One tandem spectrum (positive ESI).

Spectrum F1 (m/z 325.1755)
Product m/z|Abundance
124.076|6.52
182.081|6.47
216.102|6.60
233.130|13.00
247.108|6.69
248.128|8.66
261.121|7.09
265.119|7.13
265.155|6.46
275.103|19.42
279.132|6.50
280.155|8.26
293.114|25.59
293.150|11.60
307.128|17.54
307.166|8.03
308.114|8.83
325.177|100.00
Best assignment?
Ion formula probably C16H25N2O5+. This ion alone may not settle the call. tR 215 s.
Assigned peaks: m/z 124.076 C7H10NO+; m/z 182.081 C9H12NO3+; m/z 216.102 C13H14NO2+; m/z 233.130 C13H17N2O2+ (C3H8O3 lost); m/z 247.108 C13H15N2O3+ (C3H10O2 lost); m/z 248.128 C14H18NO3+ (C2H7NO2 lost); m/z 265.119 C13H17N2O4+ (C3H8O lost); m/z 265.155 C14H21N2O3+ (C2H4O2 lost); m/z 280.155 C15H22NO4+ (CH3NO lost); m/z 293.150 C15H21N2O4+ (CH4O lost); m/z 307.166 C16H23N2O4+ (H2O lost); m/z 325.177 C16H25N2O5+ (precursor)

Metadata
Source given for the study: environmental samples
Instrument: Q Exactive
Extract: solid-phase extraction, PPL cartridge
Setting: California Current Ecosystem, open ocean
Material: seawater dissolved organic matter
Title: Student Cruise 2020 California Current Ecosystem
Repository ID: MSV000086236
